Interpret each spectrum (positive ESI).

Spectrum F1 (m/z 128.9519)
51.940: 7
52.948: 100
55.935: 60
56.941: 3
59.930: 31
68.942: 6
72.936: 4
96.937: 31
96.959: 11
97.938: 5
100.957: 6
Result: Likely inorganic or metal-containing ion. Observed at 54.0 min.

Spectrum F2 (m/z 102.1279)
41.039: 3
43.039: 5
44.050: 10 "C2H6N+ (loss of C4H10)"
46.028: 5
46.066: 57 "C2H8N+ (loss of C4H8)"
55.935: 3
57.056: 3
57.070: 9 "C4H9+ (loss of C2H7N)"
58.065: 100 "C3H8N+ (loss of C3H8)"
72.081: 25 "C4H10N+ (loss of C2H6)"
73.953: 2
74.060: 2
74.096: 53 "C4H12N+ (loss of C2H4)"
102.128: 76 "C6H16N+ (precursor)"
Result: [M+H]+ of C6H15N; a weak lead is Triethylamine, CCN(CC)CC or something close to it. Class: Organonitrogen compounds. Observed at 53.8 min.
Candidates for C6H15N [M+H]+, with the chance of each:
- Triethylamine, CCN(CC)CC (47%)
- none of these (53%)

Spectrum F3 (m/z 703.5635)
46.066: 1
89.060: 2
102.921: 2
184.070: 2
226.951: 2
323.033: 1
335.220: 11
336.216: 2
348.153: 2
373.903: 1
431.919: 1
498.839: 1
599.532: 1 "C38H72NaO3+"
703.562: 100 "C45H76NaO4+ (precursor)"
Result: A weak lead: CE 18:2;O2, C45H76O4, [M+Na]+. Observed at 54.5 min.

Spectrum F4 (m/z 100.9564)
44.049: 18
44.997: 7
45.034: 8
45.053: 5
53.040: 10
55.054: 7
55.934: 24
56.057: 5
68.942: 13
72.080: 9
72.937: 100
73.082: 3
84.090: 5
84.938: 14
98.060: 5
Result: Likely inorganic or metal-containing ion. Observed at 54.0 min.

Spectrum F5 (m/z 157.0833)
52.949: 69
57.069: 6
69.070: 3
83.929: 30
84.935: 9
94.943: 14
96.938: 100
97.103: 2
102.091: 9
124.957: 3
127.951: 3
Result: Likely inorganic or metal-containing ion. Observed at 53.5 min.

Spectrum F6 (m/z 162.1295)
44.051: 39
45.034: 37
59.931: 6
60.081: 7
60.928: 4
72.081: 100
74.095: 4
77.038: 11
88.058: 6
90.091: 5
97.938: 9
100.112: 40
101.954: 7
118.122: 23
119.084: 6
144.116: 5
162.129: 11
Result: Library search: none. Formula: undetermined. Small ions: 100.112 C6H14N+, 44.051 C2H6N+. Observed at 53.7 min.

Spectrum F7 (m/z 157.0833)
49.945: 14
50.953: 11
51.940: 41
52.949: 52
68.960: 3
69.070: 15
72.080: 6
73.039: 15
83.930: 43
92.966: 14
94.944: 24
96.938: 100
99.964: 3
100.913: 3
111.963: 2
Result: Likely inorganic or metal-containing ion. Observed at 54.5 min.

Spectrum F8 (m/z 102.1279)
41.039: 14 "C3H5+ (loss of C3H11N)"
44.050: 12 "C2H6N+ (loss of C4H10)"
46.066: 40 "C2H8N+ (loss of C4H8)"
57.071: 14 "C4H9+ (loss of C2H7N)"
58.066: 100 "C3H8N+ (loss of C3H8)"
72.082: 13 "C4H10N+ (loss of C2H6)"
74.060: 3
74.097: 43 "C4H12N+ (loss of C2H4)"
102.128: 49 "C6H16N+ (precursor)"
Result: [M+H]+ of C6H15N; a weak lead is Triethylamine, CCN(CC)CC or something close to it. Observed at 54.3 min.
Candidates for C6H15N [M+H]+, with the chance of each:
- Triethylamine, CCN(CC)CC (48%)
- none of these (52%)

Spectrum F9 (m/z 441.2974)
64.977: 1
83.085: 1 "C6H11+"
87.022: 1
90.975: 1
119.086: 1 "C9H11+"
132.107: 1
134.091: 1
160.012: 1
168.936: 1
189.016: 1 "C8H6NaO4+"
247.808: 2
255.137: 1
259.225: 1 "C15H31O3+"
259.973: 2
315.154: 10 "C17H24NaO4+"
316.824: 1
318.797: 1
319.790: 1
320.123: 1
441.296: 100 "C26H42NaO4+ (precursor)"
Result: [M+Na]+ of C26H42O4; a weak lead is Diisononyl phthalate, CC(C)CCCCCCOC(=O)c1ccccc1C(=O)OCCCCCCC(C)C or something close to it. Class: Benzene and substituted derivatives. Observed at 54.4 min.
Candidates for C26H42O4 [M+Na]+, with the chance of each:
- Diisononyl phthalate, CC(C)CCCCCCOC(=O)c1ccccc1C(=O)OCCCCCCC(C)C (34%)
- none of these (66%)

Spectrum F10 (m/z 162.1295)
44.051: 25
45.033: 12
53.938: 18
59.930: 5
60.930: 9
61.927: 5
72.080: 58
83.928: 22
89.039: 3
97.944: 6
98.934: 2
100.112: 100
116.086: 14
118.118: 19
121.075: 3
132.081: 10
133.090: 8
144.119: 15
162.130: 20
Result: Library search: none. Formula: undetermined. Precursor loses H2O to 144.119. Small ions: 132.081 C9H10N+, 100.112 C6H14N+, 72.080 C4H10N+, 44.051 C2H6N+. Observed at 54.6 min.

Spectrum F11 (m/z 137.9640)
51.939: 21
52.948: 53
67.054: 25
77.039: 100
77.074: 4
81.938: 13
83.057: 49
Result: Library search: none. Formula: undetermined. Observed at 54.2 min.

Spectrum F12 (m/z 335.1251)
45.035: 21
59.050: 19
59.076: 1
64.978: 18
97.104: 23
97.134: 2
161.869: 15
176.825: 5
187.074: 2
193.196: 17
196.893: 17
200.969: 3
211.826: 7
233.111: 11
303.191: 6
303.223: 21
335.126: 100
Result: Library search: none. Formula: undetermined. Small ions: 59.050 C3H7O+, 45.035 C2H5O+. Observed at 53.6 min.

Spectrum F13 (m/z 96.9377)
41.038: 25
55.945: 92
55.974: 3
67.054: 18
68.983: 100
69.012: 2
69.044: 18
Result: Likely inorganic or metal-containing ion. Observed at 54.1 min.

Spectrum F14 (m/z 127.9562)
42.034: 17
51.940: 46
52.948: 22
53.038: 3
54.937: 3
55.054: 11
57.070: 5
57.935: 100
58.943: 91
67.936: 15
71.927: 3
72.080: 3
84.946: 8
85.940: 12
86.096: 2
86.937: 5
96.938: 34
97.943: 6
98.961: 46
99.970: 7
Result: Likely inorganic or metal-containing ion. Observed at 54.6 min.

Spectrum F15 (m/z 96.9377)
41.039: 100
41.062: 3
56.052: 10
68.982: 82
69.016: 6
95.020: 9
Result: Likely inorganic or metal-containing ion. This scan alone may not settle the call. Observed at 53.5 min.

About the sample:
Organism or sample type: Homo sapiens
MS platform: 6545 Q-TOF LC/MS
Title: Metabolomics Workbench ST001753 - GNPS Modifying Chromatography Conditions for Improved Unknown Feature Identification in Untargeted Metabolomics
Keywords: GNPS
